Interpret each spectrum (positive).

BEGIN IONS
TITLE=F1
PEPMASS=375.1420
257.0787 999 C10H18KO5+
375.1425 753 C15H28KO8+ (precursor)
115.0756 251 C6H11O2+
74.0965 246
169.0858 188 C9H13O3+
185.0211 172 C6H10KO4+
97.0651 137 C6H9O+
109.0652 134 C7H9O+
170.0892 129
308.1939 115
END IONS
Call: Tentative composition C15H28KO8+. This ion alone may not settle the call. Estimated probability 0.66. RT 4.2 min.

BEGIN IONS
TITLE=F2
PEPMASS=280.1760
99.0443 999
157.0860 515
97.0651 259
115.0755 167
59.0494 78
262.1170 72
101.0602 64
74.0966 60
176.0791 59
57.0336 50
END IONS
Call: Low-mass fragments fit 101.0602 C5H9O2+, 74.0966 C4H12N+, 59.0494 C3H7O+. Candidate ion formulas, none certain: C12H26NO6+, score 0.20. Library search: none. RT 4.0 min.

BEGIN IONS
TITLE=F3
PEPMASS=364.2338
99.0443 999 C5H7O2+
157.0859 602 C8H13O3+
129.0910 364 C7H13O2+
111.0807 352 C7H11O+
97.0651 281 C6H9O+
74.0965 147
115.0755 136 C6H11O2+
113.0600 75 C6H9O2+
57.0338 69 C3H5O+
73.0648 68 C4H9O+
END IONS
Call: Ion C17H34NO7+, likely [M+NH4]+ of C17H30O7; structure open. Estimated probability 0.73. RT 5.5 min.

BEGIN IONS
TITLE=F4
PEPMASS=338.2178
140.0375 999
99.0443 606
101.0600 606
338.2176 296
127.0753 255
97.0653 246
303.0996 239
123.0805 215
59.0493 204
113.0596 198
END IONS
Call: Low-mass fragments fit 97.0653 C6H9O+, 59.0493 C3H7O+. Formula: undetermined. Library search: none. RT 4.2 min.

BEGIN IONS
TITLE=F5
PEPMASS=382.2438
99.0443 999 C5H7O2+
97.0651 480 C6H9O+
101.0601 361 C5H9O2+
87.0442 319 C4H7O2+
113.0599 221 C6H9O2+
57.0336 160 C3H5O+
157.0860 158 C8H13O3+
71.0492 155 C4H7O+
74.0966 153
203.0465 153
END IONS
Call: Ion C17H36NO8+, likely [M+NH4]+ of C17H32O8; structure open. Estimated probability 0.84. RT 4.1 min.

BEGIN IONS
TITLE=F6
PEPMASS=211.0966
211.0964 999 C11H15O4+ (precursor)
137.0960 725 C9H13O+ (C2H2O3 lost)
95.0858 633 C7H11+
151.1117 450
165.0909 374 C10H13O2+ (CH2O2 lost)
128.9507 325
113.0599 305 C6H9O2+ (C5H6O2 lost)
193.1221 300
109.1014 262 C8H13+
123.0806 262 C8H11O+ (C3H4O3 lost)
END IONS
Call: Ion C11H15O4+, likely [M+H]+ of C11H14O4; structure open. Estimated probability 0.71. RT 4.9 min.

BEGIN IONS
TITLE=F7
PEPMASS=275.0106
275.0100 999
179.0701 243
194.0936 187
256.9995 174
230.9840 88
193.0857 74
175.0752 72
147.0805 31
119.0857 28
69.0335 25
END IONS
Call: Likely calcium adduct ion: CaC5H15O8S+. Estimated probability 0.51. RT 4.8 min.

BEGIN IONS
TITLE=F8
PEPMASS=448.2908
74.0965 999
119.0493 166 C8H7O+
99.0444 149 C5H7O2+
130.1591 128
97.0650 107 C6H9O+
119.0857 56 C9H11+
113.0601 48 C6H9O2+
157.0859 47 C8H13O3+
123.0805 46 C8H11O+
283.1180 46
END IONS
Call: Tentative composition C22H42NO8+. Estimated probability 0.59. RT 6.0 min.

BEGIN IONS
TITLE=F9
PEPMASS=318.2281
99.0443 999 C5H7O2+
72.0808 979 C4H10N+
157.0860 458 C8H13O3+
58.0653 338 C3H8N+
97.0651 298 C6H9O+
115.0758 152 C6H11O2+
113.0601 127 C6H9O2+
74.0965 80 C4H12N+
101.0601 61 C5H9O2+
86.0966 56 C5H12N+
END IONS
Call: Tentative composition C16H32NO5+. This spectrum alone may not be enough to confirm it. Estimated probability 0.69. RT 6.9 min.

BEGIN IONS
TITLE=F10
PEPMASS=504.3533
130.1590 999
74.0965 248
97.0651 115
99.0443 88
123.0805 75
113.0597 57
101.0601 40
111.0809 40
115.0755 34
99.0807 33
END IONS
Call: Low-mass fragments fit 130.1590 C8H20N+, 74.0965 C4H12N+. Candidate ion formulas, none certain: C26H50NO8+, score 0.43. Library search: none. RT 5.9 min.

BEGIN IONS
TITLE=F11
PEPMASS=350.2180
99.0444 999 C5H7O2+
157.0860 479 C8H13O3+
97.0651 223 C6H9O+
151.0966 165 C6H15O4+
73.0649 155 C4H9O+
115.0756 144 C6H11O2+
89.0599 124 C4H9O2+
74.0965 114
71.0856 60 C5H11+
57.0701 59 C4H9+
END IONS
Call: Ion C16H32NO7+, likely [M+NH4]+ of C16H28O7; structure open. Estimated probability 0.79. RT 6.4 min.

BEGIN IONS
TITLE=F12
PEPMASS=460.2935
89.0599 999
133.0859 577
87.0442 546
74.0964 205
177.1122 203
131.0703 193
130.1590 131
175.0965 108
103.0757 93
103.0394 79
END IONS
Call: Low-mass fragments fit 130.1590 C8H20N+, 103.0394 C4H7O3+, 89.0599 C4H9O2+, 87.0442 C4H7O2+, 74.0964 C4H12N+. Commonly read as 89.0599 (polyethylene glycol unit), though other structures fit. Candidate ion formulas, none certain: C23H42NO8+, score 0.17. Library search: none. RT 4.0 min.

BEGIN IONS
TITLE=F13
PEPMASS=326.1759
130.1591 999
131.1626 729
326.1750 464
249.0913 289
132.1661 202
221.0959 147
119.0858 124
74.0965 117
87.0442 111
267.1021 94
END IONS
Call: Tentative composition C20H24NO3+. RT 3.7 min.

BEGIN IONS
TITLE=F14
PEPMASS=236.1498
99.0444 999 C5H7O2+
157.0862 396 C8H13O3+ (C2H9NO2 lost)
97.0651 222 C6H9O+
109.9589 216
73.0649 152 C4H9O+
115.0757 149 C6H11O2+
153.9486 135
171.9589 127
177.0900 96
177.0546 90
END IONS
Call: Ion C10H22NO5+, likely [M+NH4]+ of C10H18O5; structure open. Estimated probability 0.89. RT 3.8 min.

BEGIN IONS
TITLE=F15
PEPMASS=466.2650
99.0444 999 C5H7O2+
74.0965 529
123.0806 521 C8H11O+
101.0601 432 C5H9O2+
97.0650 326 C6H9O+
157.0860 303 C8H13O3+
130.1590 272
121.1013 245 C9H13+
59.0493 134 C3H7O+
115.0755 132 C6H11O2+
END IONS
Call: Tentative composition C21H40NO10+. Estimated probability 0.76. RT 6.0 min.

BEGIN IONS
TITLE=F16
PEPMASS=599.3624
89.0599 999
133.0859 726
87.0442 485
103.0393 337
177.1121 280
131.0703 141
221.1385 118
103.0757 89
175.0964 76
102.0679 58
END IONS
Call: Low-mass fragments fit 103.0393 C4H7O3+, 89.0599 C4H9O2+, 87.0442 C4H7O2+. Commonly read as 89.0599 (polyethylene glycol unit), though other structures fit. Formula: undetermined. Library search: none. RT 4.3 min.

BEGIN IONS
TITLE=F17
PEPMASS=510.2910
99.0444 999 C5H7O2+
97.0651 369 C6H9O+
87.0443 218 C4H7O2+
157.0860 183 C8H13O3+
113.0600 121 C6H9O2+
57.0338 116 C3H5O+
101.0601 108 C5H9O2+
115.0756 93 C6H11O2+
130.1590 86 C8H20N+
74.0965 82 C4H12N+
END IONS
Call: Tentative composition C23H44NO11+. Estimated probability 0.56. RT 6.1 min.

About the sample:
Study organism: Cyanobacteria
MS platform: Q Exactive
Study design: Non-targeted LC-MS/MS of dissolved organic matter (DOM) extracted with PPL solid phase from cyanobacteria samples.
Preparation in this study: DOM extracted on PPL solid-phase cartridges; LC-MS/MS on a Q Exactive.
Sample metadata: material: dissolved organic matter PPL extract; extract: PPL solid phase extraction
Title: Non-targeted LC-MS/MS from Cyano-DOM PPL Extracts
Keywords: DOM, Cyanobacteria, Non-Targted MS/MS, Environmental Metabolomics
